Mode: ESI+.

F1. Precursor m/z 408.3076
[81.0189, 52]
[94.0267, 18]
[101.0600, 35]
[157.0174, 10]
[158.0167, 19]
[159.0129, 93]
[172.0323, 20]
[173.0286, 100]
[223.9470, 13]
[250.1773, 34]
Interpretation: Fragments with one fitting formula: 101.0600 C5H9O2+. No confident formula. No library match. Elutes at 34.4 min.

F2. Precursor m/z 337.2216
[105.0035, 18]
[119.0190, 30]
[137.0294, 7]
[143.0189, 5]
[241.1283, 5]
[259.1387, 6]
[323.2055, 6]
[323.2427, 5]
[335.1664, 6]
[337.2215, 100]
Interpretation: Tentative composition C16H33O7+. This spectrum alone may not be enough to confirm it. Elutes at 34.3 min.

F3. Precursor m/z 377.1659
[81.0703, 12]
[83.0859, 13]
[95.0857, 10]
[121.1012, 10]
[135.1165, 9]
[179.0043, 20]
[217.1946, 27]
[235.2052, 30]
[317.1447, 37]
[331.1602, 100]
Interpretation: Neutral losses: C2H4O2 to 317.1447. Fragments with one fitting formula: 121.1012 C9H13+, 95.0857 C7H11+, 83.0859 C6H11+, 81.0703 C6H9+. No confident formula. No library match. Elutes at 34.4 min.

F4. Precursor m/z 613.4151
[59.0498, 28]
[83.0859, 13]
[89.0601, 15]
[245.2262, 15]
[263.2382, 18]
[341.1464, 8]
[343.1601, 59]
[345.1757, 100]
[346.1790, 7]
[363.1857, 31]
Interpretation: Fragments with one fitting formula: 89.0601 C4H9O2+, 83.0859 C6H11+, 59.0498 C3H7O+. No confident formula. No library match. Elutes at 34.2 min.

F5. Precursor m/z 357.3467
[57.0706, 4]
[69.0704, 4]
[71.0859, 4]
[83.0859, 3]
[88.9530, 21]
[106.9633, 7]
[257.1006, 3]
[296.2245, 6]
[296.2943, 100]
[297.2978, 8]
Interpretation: Tentative composition C21H45N2O2+. Elutes at 34.4 min.

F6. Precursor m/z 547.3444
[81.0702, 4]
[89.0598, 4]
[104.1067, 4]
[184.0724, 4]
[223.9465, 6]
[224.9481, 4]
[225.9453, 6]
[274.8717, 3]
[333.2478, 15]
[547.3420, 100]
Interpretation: Fragments with one fitting formula: 104.1067 C5H14NO+, 89.0598 C4H9O2+, 81.0702 C6H9+. Commonly read as 104.1067 (choline), 89.0598 (polyethylene glycol unit), though other structures fit. No confident formula. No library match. Elutes at 34.4 min.

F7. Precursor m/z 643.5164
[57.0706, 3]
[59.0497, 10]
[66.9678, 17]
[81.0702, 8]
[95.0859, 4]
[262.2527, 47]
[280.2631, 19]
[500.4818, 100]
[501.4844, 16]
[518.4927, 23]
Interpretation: The ion is C36H72N2O5P+. Elutes at 34.3 min.

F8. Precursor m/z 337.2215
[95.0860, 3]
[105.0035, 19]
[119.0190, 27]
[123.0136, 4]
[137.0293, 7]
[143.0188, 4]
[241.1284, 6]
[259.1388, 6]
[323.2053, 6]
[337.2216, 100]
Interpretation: Fragments with one fitting formula: 95.0860 C7H11+. No confident formula. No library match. Elutes at 34.4 min.

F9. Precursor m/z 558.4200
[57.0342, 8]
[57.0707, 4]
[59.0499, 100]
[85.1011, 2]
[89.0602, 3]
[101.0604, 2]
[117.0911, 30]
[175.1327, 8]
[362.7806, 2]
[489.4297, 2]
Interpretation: [M+NH4]+ of C27H56O10; best candidate, uncertain: PPG (9), CC(O)COC(C)COC(C)COC(C)COC(C)COC(C)COC(C)COC(C)COC(C)CO. Elutes at 34.3 min.
Candidates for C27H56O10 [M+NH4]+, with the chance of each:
PPG (9), CC(O)COC(C)COC(C)COC(C)COC(C)COC(C)COC(C)COC(C)COC(C)CO, p=58%
other, p=42%
Peak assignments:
m/z 57.0342 C3H5O+
m/z 59.0499 C3H7O+
m/z 117.0911 C6H13O2+
m/z 175.1327 C9H19O3+

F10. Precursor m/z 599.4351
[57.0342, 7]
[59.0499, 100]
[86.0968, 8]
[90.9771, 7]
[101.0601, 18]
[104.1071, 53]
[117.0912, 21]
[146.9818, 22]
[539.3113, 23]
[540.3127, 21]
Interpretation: Tentatively CC(O)COC(C)COC(C)COC(C)COC(C)COCC(C)OCC(C)OCC(C)OCC(C)OCC(C)O or a related isomer (C30H62O11, [M+H]+). Class: Organooxygen compounds. Elutes at 34.3 min.
Candidates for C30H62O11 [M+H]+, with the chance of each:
PPG (10), CC(O)COC(C)COC(C)COC(C)COC(C)COC(C)COC(C)COC(C)COC(C)COC(C)CO, p=30%
CC(O)COC(C)COC(C)COC(C)COC(C)COCC(C)OCC(C)OCC(C)OCC(C)OCC(C)O, p=9%
other, p=61%
Peak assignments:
m/z 57.0342 C3H5O+
m/z 59.0499 C3H7O+
m/z 101.0601 C5H9O2+
m/z 117.0912 C6H13O2+

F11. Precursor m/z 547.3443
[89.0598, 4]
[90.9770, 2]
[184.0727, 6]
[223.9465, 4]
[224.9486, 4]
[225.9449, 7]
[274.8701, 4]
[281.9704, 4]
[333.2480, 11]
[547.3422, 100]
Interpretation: Fragments with one fitting formula: 89.0598 C4H9O2+. Commonly read as 89.0598 (polyethylene glycol unit), though other structures fit. No confident formula. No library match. Elutes at 34.2 min.

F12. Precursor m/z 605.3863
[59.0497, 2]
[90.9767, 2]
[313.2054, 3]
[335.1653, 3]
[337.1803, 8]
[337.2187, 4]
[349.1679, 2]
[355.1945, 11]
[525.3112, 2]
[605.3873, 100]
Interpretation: Fragments with one fitting formula: 59.0497 C3H7O+. Formula candidates: C38H54ClN2O2+ 0.13. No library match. Elutes at 34.4 min.

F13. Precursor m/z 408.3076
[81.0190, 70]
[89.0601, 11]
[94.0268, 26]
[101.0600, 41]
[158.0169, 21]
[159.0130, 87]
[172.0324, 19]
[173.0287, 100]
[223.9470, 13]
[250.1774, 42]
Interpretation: Fragments with one fitting formula: 101.0600 C5H9O2+, 89.0601 C4H9O2+. No confident formula. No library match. Elutes at 34.3 min.

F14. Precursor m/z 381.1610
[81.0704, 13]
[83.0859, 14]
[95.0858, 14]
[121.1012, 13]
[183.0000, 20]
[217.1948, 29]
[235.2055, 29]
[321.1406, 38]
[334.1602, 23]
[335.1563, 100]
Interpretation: Neutral losses: CH2O2 to 335.1563, C2H4O2 to 321.1406. Formula candidates: C22H22FN2O3+ 0.59. If right, neutral C22H21FN2O3, [M+H]+. Under C22H22FN2O3+: fragment formulas: 335.1563 C21H20FN2O+, 321.1406 C20H18FN2O+, 121.1012 C9H13+, 95.0858 C7H11+, 83.0859 C6H11+, 81.0704 C6H9+. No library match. Elutes at 34.4 min.

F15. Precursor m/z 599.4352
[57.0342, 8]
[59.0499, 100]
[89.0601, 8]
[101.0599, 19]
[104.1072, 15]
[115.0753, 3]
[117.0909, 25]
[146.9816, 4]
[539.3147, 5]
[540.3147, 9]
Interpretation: Tentatively CC(O)COC(C)COC(C)COC(C)COC(C)COCC(C)OCC(C)OCC(C)OCC(C)OCC(C)O or a related isomer (C30H62O11, [M+H]+). Class: Organooxygen compounds. Elutes at 34.2 min.
Candidates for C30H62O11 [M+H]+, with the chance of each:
PPG (10), CC(O)COC(C)COC(C)COC(C)COC(C)COC(C)COC(C)COC(C)COC(C)COC(C)CO, p=30%
CC(O)COC(C)COC(C)COC(C)COC(C)COCC(C)OCC(C)OCC(C)OCC(C)OCC(C)O, p=9%
other, p=61%
Peak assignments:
m/z 57.0342 C3H5O+
m/z 59.0499 C3H7O+
m/z 89.0601 C4H9O2+
m/z 101.0599 C5H9O2+
m/z 117.0909 C6H13O2+

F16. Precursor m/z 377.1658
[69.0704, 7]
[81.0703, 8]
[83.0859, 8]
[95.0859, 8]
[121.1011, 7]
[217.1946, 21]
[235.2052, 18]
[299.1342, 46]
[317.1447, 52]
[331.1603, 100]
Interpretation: Neutral losses: CH2O2 to 331.1603, C2H4O2 to 317.1447. Fragments with one fitting formula: 121.1011 C9H13+, 95.0859 C7H11+, 83.0859 C6H11+, 81.0703 C6H9+, 69.0704 C5H9+. Formula candidates: C13H29O12+ 0.33. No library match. Elutes at 34.2 min.

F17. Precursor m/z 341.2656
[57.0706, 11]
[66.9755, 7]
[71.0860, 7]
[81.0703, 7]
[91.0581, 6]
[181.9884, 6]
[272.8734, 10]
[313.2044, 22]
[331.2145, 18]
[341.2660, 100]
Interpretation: Fragments with one fitting formula: 81.0703 C6H9+, 71.0860 C5H11+. No confident formula. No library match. Elutes at 34.3 min.

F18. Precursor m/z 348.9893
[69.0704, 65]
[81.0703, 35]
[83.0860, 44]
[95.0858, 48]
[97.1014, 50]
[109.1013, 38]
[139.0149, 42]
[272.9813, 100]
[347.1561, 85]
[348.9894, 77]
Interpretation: Ion C9H18Cl3NaO4P+, likely [M+Na]+ of C9H18Cl3O4P; structure open. Elutes at 34.3 min.

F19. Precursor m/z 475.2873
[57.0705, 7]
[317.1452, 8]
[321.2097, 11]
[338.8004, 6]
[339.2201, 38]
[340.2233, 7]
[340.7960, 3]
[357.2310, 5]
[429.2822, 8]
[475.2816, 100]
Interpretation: Neutral losses: CH2O2 to 429.2822. Fragments with one fitting formula: 57.0705 C4H9+. No confident formula. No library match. Elutes at 34.4 min.

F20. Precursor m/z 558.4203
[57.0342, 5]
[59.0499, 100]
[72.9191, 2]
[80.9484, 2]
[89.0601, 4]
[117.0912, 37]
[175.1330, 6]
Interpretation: [M+NH4]+ of C27H56O10; best candidate, uncertain: PPG (9), CC(O)COC(C)COC(C)COC(C)COC(C)COC(C)COC(C)COC(C)COC(C)CO. Class: Organooxygen compounds. Elutes at 34.2 min.
Candidates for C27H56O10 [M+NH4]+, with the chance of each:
PPG (9), CC(O)COC(C)COC(C)COC(C)COC(C)COC(C)COC(C)COC(C)COC(C)CO, p=59%
other, p=41%
Peak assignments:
m/z 57.0342 C3H5O+
m/z 59.0499 C3H7O+
m/z 117.0912 C6H13O2+
m/z 175.1330 C9H19O3+

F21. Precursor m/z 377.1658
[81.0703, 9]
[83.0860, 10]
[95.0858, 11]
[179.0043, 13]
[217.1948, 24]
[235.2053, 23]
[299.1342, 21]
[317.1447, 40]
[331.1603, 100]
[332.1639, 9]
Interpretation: Neutral losses: CH2O2 to 331.1603, C2H4O2 to 317.1447. Fragments with one fitting formula: 95.0858 C7H11+, 83.0860 C6H11+, 81.0703 C6H9+. No confident formula. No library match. Elutes at 34.3 min.

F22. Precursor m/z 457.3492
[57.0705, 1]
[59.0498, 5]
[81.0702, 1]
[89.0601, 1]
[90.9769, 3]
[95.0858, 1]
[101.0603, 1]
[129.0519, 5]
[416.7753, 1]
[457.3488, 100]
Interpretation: Fragments with one fitting formula: 101.0603 C5H9O2+, 95.0858 C7H11+, 89.0601 C4H9O2+, 81.0702 C6H9+, 59.0498 C3H7O+, 57.0705 C4H9+. Commonly read as 89.0601 (polyethylene glycol unit), though other structures fit. No confident formula. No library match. Elutes at 34.2 min.

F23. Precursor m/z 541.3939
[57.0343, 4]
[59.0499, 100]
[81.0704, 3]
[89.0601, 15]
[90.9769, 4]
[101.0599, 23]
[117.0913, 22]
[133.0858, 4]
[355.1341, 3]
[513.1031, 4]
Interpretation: Likely PPG (9), CC(O)COC(C)COC(C)COC(C)COC(C)COC(C)COC(C)COC(C)COC(C)CO or a close isomer (C27H56O10, [M+H]+). Class: Organooxygen compounds. Elutes at 34.3 min.
Candidates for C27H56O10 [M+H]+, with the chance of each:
PPG (9), CC(O)COC(C)COC(C)COC(C)COC(C)COC(C)COC(C)COC(C)COC(C)CO, p=36%
other, p=64%
Peak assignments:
m/z 57.0343 C3H5O+
m/z 59.0499 C3H7O+
m/z 89.0601 C4H9O2+
m/z 101.0599 C5H9O2+
m/z 117.0913 C6H13O2+

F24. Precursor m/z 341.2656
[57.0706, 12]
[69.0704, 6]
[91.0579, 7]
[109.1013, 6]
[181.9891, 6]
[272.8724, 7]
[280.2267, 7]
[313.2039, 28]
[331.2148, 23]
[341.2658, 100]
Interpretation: Fragments with one fitting formula: 109.1013 C8H13+, 69.0704 C5H9+, 57.0706 C4H9+. No confident formula. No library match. Elutes at 34.2 min.

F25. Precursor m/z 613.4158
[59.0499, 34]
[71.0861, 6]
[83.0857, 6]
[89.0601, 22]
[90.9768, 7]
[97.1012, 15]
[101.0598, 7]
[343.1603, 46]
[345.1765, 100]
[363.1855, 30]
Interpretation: Fragments with one fitting formula: 101.0598 C5H9O2+, 97.1012 C7H13+, 89.0601 C4H9O2+, 83.0857 C6H11+, 71.0861 C5H11+. Commonly read as 89.0601 (polyethylene glycol unit), though other structures fit. No confident formula. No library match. Elutes at 34.3 min.

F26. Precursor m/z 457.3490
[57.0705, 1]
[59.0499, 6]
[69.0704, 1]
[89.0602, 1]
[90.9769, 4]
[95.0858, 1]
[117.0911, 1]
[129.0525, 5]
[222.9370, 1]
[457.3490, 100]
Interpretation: Fragments with one fitting formula: 117.0911 C6H13O2+, 95.0858 C7H11+, 89.0602 C4H9O2+, 69.0704 C5H9+, 59.0499 C3H7O+, 57.0705 C4H9+. Commonly read as 89.0602 (polyethylene glycol unit), though other structures fit. No confident formula. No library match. Elutes at 34.4 min.

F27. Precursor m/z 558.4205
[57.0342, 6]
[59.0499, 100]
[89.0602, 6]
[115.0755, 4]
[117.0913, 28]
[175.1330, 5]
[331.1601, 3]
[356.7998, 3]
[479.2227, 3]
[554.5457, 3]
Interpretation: [M+NH4]+ of C27H56O10; best candidate, uncertain: PPG (9), CC(O)COC(C)COC(C)COC(C)COC(C)COC(C)COC(C)COC(C)COC(C)CO. Elutes at 34.4 min.
Candidates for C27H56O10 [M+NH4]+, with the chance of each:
PPG (9), CC(O)COC(C)COC(C)COC(C)COC(C)COC(C)COC(C)COC(C)COC(C)CO, p=58%
other, p=42%
Peak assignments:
m/z 57.0342 C3H5O+
m/z 59.0499 C3H7O+
m/z 89.0602 C4H9O2+
m/z 117.0913 C6H13O2+
m/z 175.1330 C9H19O3+

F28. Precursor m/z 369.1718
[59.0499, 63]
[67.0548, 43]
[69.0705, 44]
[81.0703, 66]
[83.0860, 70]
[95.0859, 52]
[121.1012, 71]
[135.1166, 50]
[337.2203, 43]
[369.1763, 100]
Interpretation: Fragments with one fitting formula: 135.1166 C10H15+, 121.1012 C9H13+, 95.0859 C7H11+, 83.0860 C6H11+, 81.0703 C6H9+, 69.0705 C5H9+, 67.0548 C5H7+, 59.0499 C3H7O+. No confident formula. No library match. Elutes at 34.3 min.

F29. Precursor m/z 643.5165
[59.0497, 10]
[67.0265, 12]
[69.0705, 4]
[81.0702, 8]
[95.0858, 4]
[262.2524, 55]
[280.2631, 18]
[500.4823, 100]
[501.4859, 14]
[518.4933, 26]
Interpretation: Tentatively CCCCCCCCCC=CCCC=CC(O)C(COP(=O)(O)CCN)NC(=O)CCCCCCCCCCCCCCC or a related isomer (C36H71N2O5P, [M+H]+). Class: Sphingolipids. Elutes at 34.3 min.
Candidates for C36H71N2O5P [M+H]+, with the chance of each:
CCCCCCCCCC=CCCC=CC(O)C(COP(=O)(O)CCN)NC(=O)CCCCCCCCCCCCCCC, p=37%
other, p=63%
Peak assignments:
m/z 59.0497 C3H7O+
m/z 69.0705 C5H9+
m/z 81.0702 C6H9+
m/z 95.0858 C7H11+
m/z 500.4823 C34H62NO+ (C2H10NO4P lost)
m/z 518.4933 C34H64NO2+ (C2H8NO3P lost)

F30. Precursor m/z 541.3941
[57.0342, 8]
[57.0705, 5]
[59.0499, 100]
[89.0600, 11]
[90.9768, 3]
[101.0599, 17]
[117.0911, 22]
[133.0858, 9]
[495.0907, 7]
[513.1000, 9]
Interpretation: [M+H]+ of C27H56O10; best candidate, uncertain: PPG (9), CC(O)COC(C)COC(C)COC(C)COC(C)COC(C)COC(C)COC(C)COC(C)CO. Class: Organooxygen compounds. Elutes at 34.4 min.
Candidates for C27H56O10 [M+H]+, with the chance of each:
PPG (9), CC(O)COC(C)COC(C)COC(C)COC(C)COC(C)COC(C)COC(C)COC(C)CO, p=62%
other, p=38%
Peak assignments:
m/z 57.0342 C3H5O+
m/z 57.0705 C4H9+
m/z 59.0499 C3H7O+
m/z 89.0600 C4H9O2+
m/z 101.0599 C5H9O2+
m/z 117.0911 C6H13O2+
m/z 133.0858 C6H13O3+

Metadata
Species: Bathymodiolus brooksi
Instrument: Q Exactive
Preparation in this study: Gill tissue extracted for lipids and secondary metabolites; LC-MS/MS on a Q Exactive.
Sample: material: gill tissue
Study: Bathymodiolus comp
Accession: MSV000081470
